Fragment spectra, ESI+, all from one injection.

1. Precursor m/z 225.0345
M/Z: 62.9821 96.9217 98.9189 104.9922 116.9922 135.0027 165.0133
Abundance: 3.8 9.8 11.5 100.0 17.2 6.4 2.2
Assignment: Candidate ion formulas, none certain: C7H14O4PS+ (score 0.12, explains 63%). Observed at 0.3 min.

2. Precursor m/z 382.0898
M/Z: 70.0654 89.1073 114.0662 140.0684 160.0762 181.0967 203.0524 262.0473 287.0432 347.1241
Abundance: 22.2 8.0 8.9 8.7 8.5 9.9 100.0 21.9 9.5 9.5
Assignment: Tentative composition C15H21KNO8+. Another ion of the same compound would help confirm this. Observed at 0.4 min.

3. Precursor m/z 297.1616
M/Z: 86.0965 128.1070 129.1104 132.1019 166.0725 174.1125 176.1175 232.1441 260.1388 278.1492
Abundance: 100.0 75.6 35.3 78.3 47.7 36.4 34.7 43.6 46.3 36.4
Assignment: By mass alone: 132.1019 C6H14NO2+, 128.1070 C7H14NO+, 86.0965 C5H12N+. Often a marker: 86.0965 (leucine or isoleucine immonium); isomers are possible. Observed at 0.4 min.

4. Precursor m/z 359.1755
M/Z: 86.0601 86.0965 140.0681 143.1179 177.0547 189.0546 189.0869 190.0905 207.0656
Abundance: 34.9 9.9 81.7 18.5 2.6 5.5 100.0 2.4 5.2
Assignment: By mass alone: 143.1179 C7H15N2O+, 86.0965 C5H12N+, 86.0601 C4H8NO+. Observed at 0.6 min.

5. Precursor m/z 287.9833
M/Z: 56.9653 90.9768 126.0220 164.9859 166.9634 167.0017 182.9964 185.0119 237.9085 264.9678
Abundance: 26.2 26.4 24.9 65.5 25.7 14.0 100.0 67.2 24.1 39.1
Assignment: No confident match or formula. Observed at 0.7 min.

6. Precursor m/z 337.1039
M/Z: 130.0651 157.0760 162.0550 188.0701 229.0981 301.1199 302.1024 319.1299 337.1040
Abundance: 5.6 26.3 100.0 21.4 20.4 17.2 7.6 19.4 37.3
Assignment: Tentative composition C18H18NaO5+. Another ion of the same compound would help confirm this. Much of the strong signal is not assigned to this ion. Observed at 0.8 min.

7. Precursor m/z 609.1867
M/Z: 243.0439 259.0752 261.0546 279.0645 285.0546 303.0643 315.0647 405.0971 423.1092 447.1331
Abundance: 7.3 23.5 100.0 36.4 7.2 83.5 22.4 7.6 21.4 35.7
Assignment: Precursor loses C6H10O5 to 447.1331. Candidate ion formulas, none certain: C34H29N2O9+ (score 0.21, explains 90%). Observed at 0.9 min.

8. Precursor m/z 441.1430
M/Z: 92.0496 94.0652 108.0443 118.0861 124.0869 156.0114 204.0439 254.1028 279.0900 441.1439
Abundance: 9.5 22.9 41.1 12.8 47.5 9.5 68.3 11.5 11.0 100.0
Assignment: [M+H]+ of C18H24N4O7S, probably Cc1cc(C)nc(NS(=O)(=O)c2ccc(NC3OC(CO)C(O)C(O)C3O)cc2)n1. (p = 0.72). Observed at 0.9 min.
Fragment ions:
92.0496 = C6H6N+
94.0652 = C6H8N+
108.0443 = C6H6NO+
118.0861 = C5H12NO2+
124.0869 = C6H10N3+ (piece *Nc1nc(C)cc(C)n1)
156.0114 = C6H6NO2S+
254.1028 = C12H16NO5+ (piece *c1ccc(NC2OC(CO)C(O)C(O)C2O)cc1)
441.1439 = precursor
Candidates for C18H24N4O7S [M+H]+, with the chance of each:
Cc1cc(C)nc(NS(=O)(=O)c2ccc(NC3OC(CO)C(O)C(O)C3O)cc2)n1, p=0.72
not listed, p=0.28

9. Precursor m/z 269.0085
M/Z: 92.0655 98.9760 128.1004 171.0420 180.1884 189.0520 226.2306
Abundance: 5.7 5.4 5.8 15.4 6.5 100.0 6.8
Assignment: Tentative composition C9H10NaO6S+. This scan alone may not settle the call. (p = 0.89). Observed at 1.6 min.
Fragment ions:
171.0420 = C9H8NaO2+ (H2O4S lost)
189.0520 = C9H10NaO3+ (SO3 lost)

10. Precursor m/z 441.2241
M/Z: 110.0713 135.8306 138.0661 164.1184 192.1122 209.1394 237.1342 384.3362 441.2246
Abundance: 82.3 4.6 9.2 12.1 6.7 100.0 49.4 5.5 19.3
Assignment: Likely CC(C)C(NC(=O)C(N)Cc1cnc[nH]1)C(=O)NC(Cc1c[nH]c2ccccc12)C(=O)O or a close isomer (C22H28N6O4, [M+H]+). (p = 0.78). Observed at 2.0 min.
Fragment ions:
110.0713 = C5H8N3+
138.0661 = C6H8N3O+
164.1184 = C9H14N3+
192.1122 = C10H14N3O+
209.1394 = C10H17N4O+
237.1342 = C11H17N4O2+
441.2246 = precursor
Candidates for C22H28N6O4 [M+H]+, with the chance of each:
CC(C)C(NC(=O)C(N)Cc1cnc[nH]1)C(=O)NC(Cc1c[nH]c2ccccc12)C(=O)O, p=0.78
not listed, p=0.22

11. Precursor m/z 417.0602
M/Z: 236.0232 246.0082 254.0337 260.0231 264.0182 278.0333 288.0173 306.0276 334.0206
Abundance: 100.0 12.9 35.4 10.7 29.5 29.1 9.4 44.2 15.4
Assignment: Candidate ion formulas, none certain: C15H17N2O10S+ (score 0.57, explains 100%). The first would be C15H16N2O10S as [M+H]+. Assuming C15H17N2O10S+: assigned ions: 334.0206 C14H8NO9+, 306.0276 C10H12NO8S+, 288.0173 C10H10NO7S+, 278.0333 C9H12NO7S+, 264.0182 C8H10NO7S+, 260.0231 C9H10NO6S+, 254.0337 C7H12NO7S+, 236.0232 C7H10NO6S+. Observed at 2.1 min.

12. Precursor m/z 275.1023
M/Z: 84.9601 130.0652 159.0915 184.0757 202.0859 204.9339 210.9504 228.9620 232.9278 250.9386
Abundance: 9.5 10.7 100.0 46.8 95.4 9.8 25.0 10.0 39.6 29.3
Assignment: Likely metal adduct ion. (p = 0.53). Observed at 2.4 min.

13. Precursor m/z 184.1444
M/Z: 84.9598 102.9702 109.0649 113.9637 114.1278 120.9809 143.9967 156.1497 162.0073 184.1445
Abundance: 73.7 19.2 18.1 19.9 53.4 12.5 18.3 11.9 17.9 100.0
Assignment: Tentative composition C9H18N3O+. Observed at 2.5 min.

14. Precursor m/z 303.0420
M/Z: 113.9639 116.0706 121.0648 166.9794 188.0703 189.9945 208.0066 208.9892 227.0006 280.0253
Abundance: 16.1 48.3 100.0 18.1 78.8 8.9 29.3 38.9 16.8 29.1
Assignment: Probably not a sample metabolite as such: iron adduct ion, FeC13H15N2O3+. This scan alone may not settle the call. (p = 0.78). Observed at 2.6 min.

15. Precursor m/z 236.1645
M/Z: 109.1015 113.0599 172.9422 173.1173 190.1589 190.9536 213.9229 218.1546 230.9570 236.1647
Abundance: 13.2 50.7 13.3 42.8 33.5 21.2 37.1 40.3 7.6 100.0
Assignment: Likely formula C14H21NO2 ([M+H]+, ion C14H22NO2+). Observed at 3.0 min.

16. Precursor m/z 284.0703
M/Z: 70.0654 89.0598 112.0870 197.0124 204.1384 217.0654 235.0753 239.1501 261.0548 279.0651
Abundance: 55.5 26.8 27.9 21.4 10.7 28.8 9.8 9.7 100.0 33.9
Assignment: By mass alone: 112.0870 C5H10N3+, 89.0598 C4H9O2+, 70.0654 C4H8N+. Often a marker: 89.0598 (polyethylene glycol unit), 70.0654 (proline immonium); isomers are possible. Observed at 3.0 min.

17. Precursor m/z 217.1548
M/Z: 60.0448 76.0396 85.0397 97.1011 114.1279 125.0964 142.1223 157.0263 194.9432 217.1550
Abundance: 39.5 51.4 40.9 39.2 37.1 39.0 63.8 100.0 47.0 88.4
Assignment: Ion formula C10H21N2O3+; adduct and structure open. (p = 0.97). Observed at 3.0 min.
Fragment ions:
60.0448 = C2H6NO+
76.0396 = C2H6NO2+
85.0397 = C3H5N2O+
97.1011 = C7H13+
114.1279 = C7H16N+
125.0964 = C8H13O+ (C2H8N2O2 lost)
142.1223 = C8H16NO+ (C2H5NO2 lost)
217.1550 = precursor

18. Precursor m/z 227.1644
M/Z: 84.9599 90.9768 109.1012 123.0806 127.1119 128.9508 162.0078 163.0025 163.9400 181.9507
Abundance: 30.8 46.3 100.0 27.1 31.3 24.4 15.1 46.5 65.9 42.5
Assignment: Ion formula C13H23O3+; adduct and structure open. This scan alone may not settle the call. Much of the strong signal is not assigned to this ion. Observed at 3.0 min.

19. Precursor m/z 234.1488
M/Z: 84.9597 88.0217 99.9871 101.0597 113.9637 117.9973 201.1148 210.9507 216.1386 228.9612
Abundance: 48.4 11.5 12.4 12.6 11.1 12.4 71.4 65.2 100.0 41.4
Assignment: Ion formula C14H20NO2+; adduct and structure open. Much of the strong signal is not assigned to this ion. Observed at 3.2 min.

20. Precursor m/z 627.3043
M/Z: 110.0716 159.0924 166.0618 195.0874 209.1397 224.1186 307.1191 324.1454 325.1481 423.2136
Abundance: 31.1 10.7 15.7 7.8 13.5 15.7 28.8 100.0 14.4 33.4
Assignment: Tentative composition C31H41N6O8+. What was isolated is the M+2 isotope of that ion. (p = 0.58). Observed at 3.2 min.

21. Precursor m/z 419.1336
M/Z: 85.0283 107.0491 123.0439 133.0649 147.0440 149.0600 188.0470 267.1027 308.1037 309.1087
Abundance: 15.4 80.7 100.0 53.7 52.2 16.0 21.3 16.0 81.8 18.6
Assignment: Likely formula C21H22O9 ([M+H]+, ion C21H23O9+). (p = 0.88). Observed at 3.3 min.
Fragment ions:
85.0283 = C4H5O2+
107.0491 = C7H7O+
123.0439 = C7H7O2+
133.0649 = C9H9O+
147.0440 = C9H7O2+
149.0600 = C9H9O2+
188.0470 = C11H8O3+•
267.1027 = C17H15O3+
308.1037 = C19H16O4+•
Candidates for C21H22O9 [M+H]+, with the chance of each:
Equol 7-O-glucuronide, O=C(O)C1OC(Oc2ccc3c(c2)OCC(c2ccc(O)cc2)C3)C(O)C(O)C1O, p=0.48
Equol 4'-O-glucuronide, O=C(O)C1OC(Oc2ccc(C3COc4cc(O)ccc4C3)cc2)C(O)C(O)C1O, p=0.11
not listed, p=0.41

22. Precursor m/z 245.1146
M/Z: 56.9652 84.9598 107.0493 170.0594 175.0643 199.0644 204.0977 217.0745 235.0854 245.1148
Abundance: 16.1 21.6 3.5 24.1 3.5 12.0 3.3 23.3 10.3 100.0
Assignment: By mass alone: 107.0493 C7H7O+. Observed at 3.5 min.

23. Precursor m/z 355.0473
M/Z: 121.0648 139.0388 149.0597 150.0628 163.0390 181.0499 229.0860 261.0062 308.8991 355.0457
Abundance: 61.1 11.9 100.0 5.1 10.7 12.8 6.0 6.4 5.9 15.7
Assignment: By mass alone: 139.0388 C7H7O3+, 121.0648 C8H9O+. Candidate ion formulas, none certain: C15H15O8S+ (score 0.38, explains 84%). Observed at 3.7 min.

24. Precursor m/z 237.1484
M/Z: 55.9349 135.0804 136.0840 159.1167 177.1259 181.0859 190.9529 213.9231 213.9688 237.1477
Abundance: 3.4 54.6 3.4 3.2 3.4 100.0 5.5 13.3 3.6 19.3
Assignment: Tentative composition C14H21O3+. This spectrum alone may not be enough to confirm it. (p = 0.84). Observed at 3.9 min.
Fragment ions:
135.0804 = C9H11O+
181.0859 = C10H13O3+ (C4H8 lost)
237.1477 = precursor

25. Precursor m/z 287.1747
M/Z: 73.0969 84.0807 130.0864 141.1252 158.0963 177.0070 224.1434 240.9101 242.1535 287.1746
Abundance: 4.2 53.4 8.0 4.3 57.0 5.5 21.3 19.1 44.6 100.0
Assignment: Tentative composition C17H23N2O2+. (p = 0.53). Observed at 4.0 min.
Fragment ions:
84.0807 = C5H10N+
130.0864 = C6H12NO2+
158.0963 = C11H12N+
224.1434 = C16H18N+ (CH5NO2 lost)
242.1535 = C16H20NO+ (CH3NO lost)
287.1746 = precursor

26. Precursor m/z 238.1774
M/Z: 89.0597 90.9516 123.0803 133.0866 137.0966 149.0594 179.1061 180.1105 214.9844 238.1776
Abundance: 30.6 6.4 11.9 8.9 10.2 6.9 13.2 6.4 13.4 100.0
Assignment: Likely formula C12H25NO2 ([M+Na]+, ion C12H25NNaO2+). Another ion of the same compound would help confirm this. (p = 0.83). Observed at 4.0 min.
Fragment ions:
123.0803 = C8H11O+
137.0966 = C9H13O+
238.1776 = precursor

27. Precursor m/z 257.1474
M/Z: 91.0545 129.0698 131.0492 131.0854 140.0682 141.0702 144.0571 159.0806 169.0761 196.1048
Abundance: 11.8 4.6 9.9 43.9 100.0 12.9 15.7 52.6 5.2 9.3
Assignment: Not annotated. Observed at 4.1 min.

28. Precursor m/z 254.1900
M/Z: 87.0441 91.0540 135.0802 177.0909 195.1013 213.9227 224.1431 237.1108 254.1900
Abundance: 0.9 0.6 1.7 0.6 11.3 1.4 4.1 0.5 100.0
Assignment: By mass alone: 91.0540 C7H7+. Observed at 4.1 min.

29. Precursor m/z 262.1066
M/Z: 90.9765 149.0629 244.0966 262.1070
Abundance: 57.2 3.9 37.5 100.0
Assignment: Tentative composition C14H16NO4+. Observed at 4.1 min.

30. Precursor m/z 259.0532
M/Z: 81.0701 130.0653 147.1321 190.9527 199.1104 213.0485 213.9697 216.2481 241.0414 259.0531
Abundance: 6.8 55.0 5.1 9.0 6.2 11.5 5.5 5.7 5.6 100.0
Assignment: [M+H]+ of C13H10N2O2S; best candidate, uncertain: 2-(1H-indol-3-ylmethyl)-1,3-thiazole-4-carboxylic acid, O=C(O)c1csc(Cc2c[nH]c3ccccc23)n1. (p = 0.62). Observed at 4.1 min.
Fragment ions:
130.0653 = C9H8N+
213.0485 = C12H9N2S+ (CH2O2 lost)
259.0531 = precursor
Candidates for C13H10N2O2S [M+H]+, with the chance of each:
2-(1H-indol-3-ylmethyl)-1,3-thiazole-4-carboxylic acid, O=C(O)c1csc(Cc2c[nH]c3ccccc23)n1, p=0.62
not listed, p=0.38

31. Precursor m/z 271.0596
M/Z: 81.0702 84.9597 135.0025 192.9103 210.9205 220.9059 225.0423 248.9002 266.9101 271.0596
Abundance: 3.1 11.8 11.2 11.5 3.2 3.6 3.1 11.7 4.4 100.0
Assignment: By mass alone: 81.0702 C6H9+. Observed at 4.2 min.

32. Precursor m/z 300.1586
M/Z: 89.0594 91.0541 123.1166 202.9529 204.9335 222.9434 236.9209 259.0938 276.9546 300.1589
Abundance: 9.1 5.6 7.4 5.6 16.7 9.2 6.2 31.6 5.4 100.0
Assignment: Tentative composition C18H22NO3+. This scan alone may not settle the call. Observed at 4.2 min.

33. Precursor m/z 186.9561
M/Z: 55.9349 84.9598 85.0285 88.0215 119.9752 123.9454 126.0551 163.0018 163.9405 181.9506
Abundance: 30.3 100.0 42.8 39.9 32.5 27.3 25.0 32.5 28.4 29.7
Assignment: Likely inorganic or metal-containing ion. (p = 0.65). Observed at 4.3 min.

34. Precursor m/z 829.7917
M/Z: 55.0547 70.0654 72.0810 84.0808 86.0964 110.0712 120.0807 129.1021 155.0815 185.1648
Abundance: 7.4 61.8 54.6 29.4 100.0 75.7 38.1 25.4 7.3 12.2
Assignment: By mass alone: 155.0815 C7H11N2O2+, 129.1021 C6H13N2O+, 120.0807 C8H10N+, 110.0712 C5H8N3+, 86.0964 C5H12N+, 84.0808 C5H10N+, 72.0810 C4H10N+, 70.0654 C4H8N+, 55.0547 C4H7+. Often a marker: 120.0807 (phenylalanine immonium), 110.0712 (histidine immonium), 86.0964 (leucine or isoleucine immonium); isomers are possible. Observed at 4.3 min.
